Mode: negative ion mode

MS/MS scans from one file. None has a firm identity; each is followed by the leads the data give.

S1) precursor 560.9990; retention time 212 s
- dominant (40-100%): 560.9996 [C24H17O10S3- precursor]
- intermediate (10-40%): 481.0418 [C24H17O7S2- (SO3 lost)]
- minor (0-10%): 62.3339
Assignment: Ion C24H17O10S3-, likely [M-H]- of C24H18O10S3; structure open. A better scan would help confirm this.
Chance of each structure for C24H18O10S3 [M-H]-: 15% O=S(=O)(O)c1ccc(Oc2ccc(S(=O)(=O)c3ccc(Oc4ccc(S(=O)(=O)O)cc4)cc3)cc2)cc1 (in silico) | 85% none of these

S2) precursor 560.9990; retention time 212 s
- dominant (40-100%): 560.9993 [C24H17O10S3- precursor]
- intermediate (10-40%): 481.0421 [C24H17O7S2- (SO3 lost)]
- minor (0-10%): 202.0788 62.3340
Assignment: Ion C24H17O10S3-, likely [M-H]- of C24H18O10S3; structure open. Class: Benzene and substituted derivatives. A better scan would help confirm this.
Chance of each structure for C24H18O10S3 [M-H]-: 15% O=S(=O)(O)c1ccc(Oc2ccc(S(=O)(=O)c3ccc(Oc4ccc(S(=O)(=O)O)cc4)cc3)cc2)cc1 (in silico) | 85% none of these

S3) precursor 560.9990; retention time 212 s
- dominant (40-100%): 560.9990 [C24H17O10S3- precursor]
- intermediate (10-40%): 481.0420 [C24H17O7S2- (SO3 lost)]
- minor (0-10%): 62.3340 202.0788
Assignment: Ion C24H17O10S3-, likely [M-H]- of C24H18O10S3; structure open. Class: Benzene and substituted derivatives. A better scan would help confirm this.
Chance of each structure for C24H18O10S3 [M-H]-: 15% O=S(=O)(O)c1ccc(Oc2ccc(S(=O)(=O)c3ccc(Oc4ccc(S(=O)(=O)O)cc4)cc3)cc2)cc1 (in silico) | 85% none of these

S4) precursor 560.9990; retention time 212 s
- dominant (40-100%): 560.9994 [C24H17O10S3- precursor]
- intermediate (10-40%): 481.0421 [C24H17O7S2- (SO3 lost)]
- minor (0-10%): 202.0788 62.3340
Assignment: Ion C24H17O10S3-, likely [M-H]- of C24H18O10S3; structure open. Class: Benzene and substituted derivatives. A better scan would help confirm this.
Chance of each structure for C24H18O10S3 [M-H]-: 15% O=S(=O)(O)c1ccc(Oc2ccc(S(=O)(=O)c3ccc(Oc4ccc(S(=O)(=O)O)cc4)cc3)cc2)cc1 (in silico) | 85% none of these

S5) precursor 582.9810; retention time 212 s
- dominant (40-100%): 582.9812 [C24H16NaO10S3- precursor]
- intermediate (10-40%): 171.9836 [C6H4O4S-•]
- minor (0-10%): 108.0218 [C6H4O2-•] 202.0788 79.9574 503.0238 [C24H16NaO7S2- (SO3 lost)] 247.0070 248.0148
Assignment: Ion C24H16NaO10S3-, likely [M+Na-2H]- of C24H18O10S3; structure open. Class: Benzene and substituted derivatives. Another ion of the same compound would help confirm this.

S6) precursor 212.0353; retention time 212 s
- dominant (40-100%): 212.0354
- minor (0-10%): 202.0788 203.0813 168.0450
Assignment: Best ion formula, uncertain: C12H6NO3-.

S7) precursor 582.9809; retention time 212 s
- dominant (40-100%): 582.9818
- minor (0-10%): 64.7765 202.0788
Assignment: Ion formula C24H16NaO10S3-; adduct and structure open. Another ion of the same compound would help confirm this.

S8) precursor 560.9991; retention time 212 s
- dominant (40-100%): 560.9996 [C24H17O10S3- precursor]
- intermediate (10-40%): 481.0421 [C24H17O7S2- (SO3 lost)]
- minor (0-10%): 62.3338 202.0788
Assignment: Ion C24H17O10S3-, likely [M-H]- of C24H18O10S3; structure open. Class: Benzene and substituted derivatives. A better scan would help confirm this.
Chance of each structure for C24H18O10S3 [M-H]-: 15% O=S(=O)(O)c1ccc(Oc2ccc(S(=O)(=O)c3ccc(Oc4ccc(S(=O)(=O)O)cc4)cc3)cc2)cc1 (in silico) | 85% none of these

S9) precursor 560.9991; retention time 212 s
- dominant (40-100%): 560.9987 [C24H17O10S3- precursor]
- intermediate (10-40%): 481.0417 [C24H17O7S2- (SO3 lost)]
- minor (0-10%): 62.3339 202.0788
Assignment: Ion C24H17O10S3-, likely [M-H]- of C24H18O10S3; structure open. A better scan would help confirm this.
Chance of each structure for C24H18O10S3 [M-H]-: 15% O=S(=O)(O)c1ccc(Oc2ccc(S(=O)(=O)c3ccc(Oc4ccc(S(=O)(=O)O)cc4)cc3)cc2)cc1 (in silico) | 85% none of these

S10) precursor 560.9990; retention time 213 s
- dominant (40-100%): 560.9990 [C24H17O10S3- precursor]
- intermediate (10-40%): 481.0420 [C24H17O7S2- (SO3 lost)]
- minor (0-10%): 202.0788 62.3340
Assignment: Ion C24H17O10S3-, likely [M-H]- of C24H18O10S3; structure open. Class: Benzene and substituted derivatives. A better scan would help confirm this.
Chance of each structure for C24H18O10S3 [M-H]-: 15% O=S(=O)(O)c1ccc(Oc2ccc(S(=O)(=O)c3ccc(Oc4ccc(S(=O)(=O)O)cc4)cc3)cc2)cc1 (in silico) | 85% none of these

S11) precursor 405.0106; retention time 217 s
- dominant (40-100%): 405.0110 [C18H13O7S2- precursor]
- minor (0-10%): 202.0788 171.9833 [C6H4O4S-•]
Assignment: Best ion formula, uncertain: C18H13O7S2-.
Chance of each structure for C18H14O7S2 [M-H]-: 10% O=S(=O)(O)c1ccc(Oc2ccc(S(=O)(=O)c3ccc(O)cc3)cc2)cc1 (in silico) | 4% O=S(=O)(O)c1ccc(OS(=O)(=O)c2ccc(Oc3ccccc3)cc2)cc1 (in silico) | 86% none of these

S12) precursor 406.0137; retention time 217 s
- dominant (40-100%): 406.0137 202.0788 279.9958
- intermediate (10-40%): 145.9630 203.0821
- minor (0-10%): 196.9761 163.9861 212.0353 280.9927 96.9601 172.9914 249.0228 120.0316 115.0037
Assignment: Ion C18H13O7S2-, likely [M-H]- of C18H14O7S2; structure open. Class: Benzene and substituted derivatives. What was isolated is the M+1 isotope of that ion.

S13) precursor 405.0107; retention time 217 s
- dominant (40-100%): 405.0108 [C18H13O7S2- precursor]
- intermediate (10-40%): 251.0020 [C11H7O5S-] 171.9836 [C6H4O4S-•]
Assignment: Ion C18H13O7S2-, likely [M-H]- of C18H14O7S2; structure open. Class: Benzene and substituted derivatives. A better scan would help confirm this.
Chance of each structure for C18H14O7S2 [M-H]-: 16% 2,4-bis[(4-hydroxyphenyl)sulfonyl]phenol, O=S(=O)(c1ccc(O)cc1)c1ccc(O)c(S(=O)(=O)c2ccc(O)cc2)c1 | 12% O=S(=O)(O)c1ccc(Oc2ccc(S(=O)(=O)c3ccc(O)cc3)cc2)cc1 (in silico) | 7% O=S(=O)(Oc1ccc(S(=O)(=O)c2ccc(O)cc2)cc1)c1ccc(O)cc1 | 65% none of these

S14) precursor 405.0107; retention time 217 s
- dominant (40-100%): 405.0109 [C18H13O7S2- precursor]
- intermediate (10-40%): 171.9836 [C6H4O4S-•] 251.0021 [C11H7O5S-]
Assignment: Ion C18H13O7S2-, likely [M-H]- of C18H14O7S2; structure open. Class: Benzene and substituted derivatives. A better scan would help confirm this.
Chance of each structure for C18H14O7S2 [M-H]-: 16% 2,4-bis[(4-hydroxyphenyl)sulfonyl]phenol, O=S(=O)(c1ccc(O)cc1)c1ccc(O)c(S(=O)(=O)c2ccc(O)cc2)c1 | 12% O=S(=O)(O)c1ccc(Oc2ccc(S(=O)(=O)c3ccc(O)cc3)cc2)cc1 (in silico) | 7% O=S(=O)(Oc1ccc(S(=O)(=O)c2ccc(O)cc2)cc1)c1ccc(O)cc1 | 65% none of these

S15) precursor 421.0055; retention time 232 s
- dominant (40-100%): 421.0059 [C18H13O8S2- precursor]
- minor (0-10%): 341.0487 [C18H13O5S- (SO3 lost)] 202.0788
Assignment: Ion C18H13O8S2-, likely [M-H]- of C18H14O8S2; structure open.
Chance of each structure for C18H14O8S2 [M-H]-: 10% 4-[4-(4-sulfophenoxy)phenoxy]benzenesulfonic acid, O=S(=O)(O)c1ccc(Oc2ccc(Oc3ccc(S(=O)(=O)O)cc3)cc2)cc1 | 6% O=S(=O)(O)c1cc(-c2ccc(-c3ccc(O)c(S(=O)(=O)O)c3)cc2)ccc1O (in silico) | 5% 4-[3-(4-sulfophenoxy)phenoxy]benzenesulfonic acid, O=S(=O)(O)c1ccc(Oc2cccc(Oc3ccc(S(=O)(=O)O)cc3)c2)cc1 | 79% none of these

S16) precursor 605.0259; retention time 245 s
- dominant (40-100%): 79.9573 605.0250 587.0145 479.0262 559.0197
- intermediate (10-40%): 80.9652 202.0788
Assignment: Losses from the precursor: H2O to 587.0145, CH2O2 to 559.0197.

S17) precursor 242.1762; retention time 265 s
- dominant (40-100%): 242.1762 [C13H24NO3- precursor]
- intermediate (10-40%): 225.1496 [C13H21O3- (NH3 lost)] 181.1598 [C12H21O- (CH3NO2 lost)] 103.9203 202.0788
Assignment: Ion C13H24NO3-, likely [M-H]- of C13H25NO3; structure open.

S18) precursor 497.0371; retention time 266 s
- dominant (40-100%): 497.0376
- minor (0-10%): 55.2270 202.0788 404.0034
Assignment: Ion formula C24H17O8S2-; adduct and structure open. A better scan would help confirm this.

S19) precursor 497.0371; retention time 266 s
- dominant (40-100%): 497.0372 [C24H17O8S2- precursor]
- minor (0-10%): 55.2270 202.0788 404.0027 [C18H12O7S2-•]
Assignment: Ion C24H17O8S2-, likely [M-H]- of C24H18O8S2; structure open. Class: Benzene and substituted derivatives. A better scan would help confirm this.
Chance of each structure for C24H18O8S2 [M-H]-: 15% O=S(=O)(O)c1ccc(Oc2ccc(S(=O)(=O)c3ccc(Oc4ccc(O)cc4)cc3)cc2)cc1 (in silico) | 8% O=S(=O)(c1ccc(O)cc1)c1ccc(OOc2ccc(S(=O)(=O)c3ccc(O)cc3)cc2)cc1 | 77% none of these

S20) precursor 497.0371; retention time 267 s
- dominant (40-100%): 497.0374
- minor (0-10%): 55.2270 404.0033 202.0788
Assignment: Ion formula C24H17O8S2-; adduct and structure open. A better scan would help confirm this.

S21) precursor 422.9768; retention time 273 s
- dominant (40-100%): 422.9771 [C18H12ClO6S2- precursor]
- minor (0-10%): 202.0788 171.9835 [C6H4O4S-•]
Assignment: Ion C18H12ClO6S2-, likely [M-H]- of C18H13ClO6S2; structure open. Class: Benzene and substituted derivatives. A better scan would help confirm this.
Chance of each structure for C18H13ClO6S2 [M-H]-: 19% O=S(=O)(O)c1ccc(Oc2ccc(S(=O)(=O)c3ccc(Cl)cc3)cc2)cc1 (in silico) | 81% none of these

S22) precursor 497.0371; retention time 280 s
- dominant (40-100%): 497.0370 [C24H17O8S2- precursor]
- intermediate (10-40%): 325.0540 [C18H13O4S-] 123.0088
Assignment: Ion C24H17O8S2-, likely [M-H]- of C24H18O8S2; structure open. Class: Benzene and substituted derivatives. A better scan would help confirm this.
Chance of each structure for C24H18O8S2 [M-H]-: 9% O=S(=O)(c1ccc(-c2ccc(S(=O)(=O)c3cc(O)ccc3O)cc2)cc1)c1cc(O)ccc1O | 6% O=S(=O)(c1ccc(O)cc1)c1ccc(Oc2ccc(S(=O)(=O)c3ccc(O)c(O)c3)cc2)cc1 (in silico) | 85% none of these

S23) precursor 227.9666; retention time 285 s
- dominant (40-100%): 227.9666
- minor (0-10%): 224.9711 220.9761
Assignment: Ion formula C8H7BrNO2-; adduct and structure open. A better scan would help confirm this.

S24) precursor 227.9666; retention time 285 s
- dominant (40-100%): 78.9189 [Br-]
- intermediate (10-40%): 227.9665 [C8H7BrNO2- precursor]
- minor (0-10%): 202.0788
Assignment: Ion C8H7BrNO2-, likely [M-H]- of C8H8BrNO2; structure open.

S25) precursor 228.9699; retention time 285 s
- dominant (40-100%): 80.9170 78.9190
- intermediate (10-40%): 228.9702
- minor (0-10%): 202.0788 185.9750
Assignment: Ion formula C8H7BrNO2-; adduct and structure open. What was isolated is the M+1 isotope of that ion.

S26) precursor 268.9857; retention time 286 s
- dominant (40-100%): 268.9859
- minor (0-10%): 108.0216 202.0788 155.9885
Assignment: Ion C12H8ClO3S-, likely [M-H]- of C12H9ClO3S; structure open. What was isolated is the M+2 isotope of that ion.

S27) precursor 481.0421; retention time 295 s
- dominant (40-100%): 481.0419 [C24H17O7S2- precursor]
- intermediate (10-40%): 108.0217 [C6H4O2-•] 356.0356 [C18H12O6S-•] 123.0088 324.0459 [C18H12O4S-•]
- minor (0-10%): 323.0383 [C18H11O4S-] 296.0511 [C17H12O3S-•] 248.0148 [C12H8O4S-•] 202.0788 327.0331 [C17H11O5S-] 232.0892 [C17H12O-•] 79.9574 249.0220 [C12H9O4S-] 63.9625
Assignment: [M-H]- of C24H18O7S2; best candidate, uncertain: O=S(=O)(c1ccc(O)cc1)c1ccc(Oc2ccc(S(=O)(=O)c3ccc(O)cc3)cc2)cc1. Class: Benzene and substituted derivatives.
Chance of each structure for C24H18O7S2 [M-H]-: 54% O=S(=O)(c1ccc(O)cc1)c1ccc(Oc2ccc(S(=O)(=O)c3ccc(O)cc3)cc2)cc1 | 4% O=S(=O)(c1ccc(Oc2ccc(S(=O)(=O)c3ccccc3O)cc2)cc1)c1ccccc1O | 42% none of these

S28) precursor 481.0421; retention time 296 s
- dominant (40-100%): 481.0422 [C24H17O7S2- precursor]
- intermediate (10-40%): 324.0463 [C18H12O4S-•]
- minor (0-10%): 202.0788 53.4497
Assignment: Ion C24H17O7S2-, likely [M-H]- of C24H18O7S2; structure open. Class: Benzene and substituted derivatives. A better scan would help confirm this.
Chance of each structure for C24H18O7S2 [M-H]-: 48% O=S(=O)(c1ccc(O)cc1)c1ccc(Oc2ccc(S(=O)(=O)c3ccc(O)cc3)cc2)cc1 | 3% O=S(=O)(c1ccc(Oc2ccc(S(=O)(=O)c3ccccc3O)cc2)cc1)c1ccccc1O | 49% none of these

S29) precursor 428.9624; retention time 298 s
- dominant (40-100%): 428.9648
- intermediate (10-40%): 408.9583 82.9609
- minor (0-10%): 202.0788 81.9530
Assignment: Likely inorganic or metal-containing ion.
